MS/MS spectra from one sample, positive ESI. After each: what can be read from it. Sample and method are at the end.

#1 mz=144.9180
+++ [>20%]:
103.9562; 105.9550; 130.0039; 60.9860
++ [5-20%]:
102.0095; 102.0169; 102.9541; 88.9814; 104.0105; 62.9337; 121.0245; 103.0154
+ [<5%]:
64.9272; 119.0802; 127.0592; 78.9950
Likely inorganic or metal-containing ion. tR 239 s.

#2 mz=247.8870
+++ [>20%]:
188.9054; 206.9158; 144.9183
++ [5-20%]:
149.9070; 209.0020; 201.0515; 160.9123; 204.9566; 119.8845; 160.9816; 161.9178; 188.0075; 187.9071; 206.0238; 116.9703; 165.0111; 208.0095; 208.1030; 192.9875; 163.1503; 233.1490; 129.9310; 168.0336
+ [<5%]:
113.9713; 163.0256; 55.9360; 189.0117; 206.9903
Likely inorganic or metal-containing ion. tR 239 s.

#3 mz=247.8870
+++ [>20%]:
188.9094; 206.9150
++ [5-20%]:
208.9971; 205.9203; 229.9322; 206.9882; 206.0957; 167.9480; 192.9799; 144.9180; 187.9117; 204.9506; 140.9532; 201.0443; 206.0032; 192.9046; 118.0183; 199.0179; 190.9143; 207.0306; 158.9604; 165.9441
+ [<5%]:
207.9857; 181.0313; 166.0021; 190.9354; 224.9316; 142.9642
Likely inorganic or metal-containing ion. tR 240 s.

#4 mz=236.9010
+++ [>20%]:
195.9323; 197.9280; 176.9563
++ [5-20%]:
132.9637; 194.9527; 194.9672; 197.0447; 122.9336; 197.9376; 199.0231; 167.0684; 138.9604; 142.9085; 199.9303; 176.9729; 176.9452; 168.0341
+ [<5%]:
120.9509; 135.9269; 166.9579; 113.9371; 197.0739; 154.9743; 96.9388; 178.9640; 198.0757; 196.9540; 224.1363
Likely inorganic or metal-containing ion. tR 247 s.

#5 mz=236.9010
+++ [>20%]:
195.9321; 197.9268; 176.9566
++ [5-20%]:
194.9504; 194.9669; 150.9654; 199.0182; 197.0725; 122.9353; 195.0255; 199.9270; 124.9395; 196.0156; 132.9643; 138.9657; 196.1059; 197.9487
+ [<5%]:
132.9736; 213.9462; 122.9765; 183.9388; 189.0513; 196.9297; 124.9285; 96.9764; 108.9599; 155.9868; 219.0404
Likely inorganic or metal-containing ion. tR 249 s.

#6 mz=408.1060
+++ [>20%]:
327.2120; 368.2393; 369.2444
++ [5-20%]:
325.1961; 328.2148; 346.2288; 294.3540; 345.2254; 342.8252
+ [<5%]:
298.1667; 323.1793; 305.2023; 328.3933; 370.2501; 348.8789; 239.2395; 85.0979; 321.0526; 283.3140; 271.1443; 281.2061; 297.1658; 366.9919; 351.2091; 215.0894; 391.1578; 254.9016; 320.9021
Best ion formula, uncertain: C18H22N3O4S2+. Some main peaks are unassigned, so the spectrum may be mixed. tR 249 s.

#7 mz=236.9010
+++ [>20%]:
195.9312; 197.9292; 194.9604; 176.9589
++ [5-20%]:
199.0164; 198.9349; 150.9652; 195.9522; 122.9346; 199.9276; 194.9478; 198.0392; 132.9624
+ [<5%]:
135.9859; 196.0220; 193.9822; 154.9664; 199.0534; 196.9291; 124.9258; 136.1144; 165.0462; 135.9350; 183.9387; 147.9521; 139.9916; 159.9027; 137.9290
Likely inorganic or metal-containing ion. tR 249 s.

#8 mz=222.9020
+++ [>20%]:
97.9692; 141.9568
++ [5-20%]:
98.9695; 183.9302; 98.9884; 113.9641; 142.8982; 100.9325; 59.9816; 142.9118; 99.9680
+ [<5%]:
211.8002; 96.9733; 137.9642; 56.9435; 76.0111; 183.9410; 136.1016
Likely inorganic or metal-containing ion. tR 252 s.

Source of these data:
Acquired on: Xevo TQ MS
Run type: blank
Dataset: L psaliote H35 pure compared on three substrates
Keywords: Hyperparasite fungi
Accession: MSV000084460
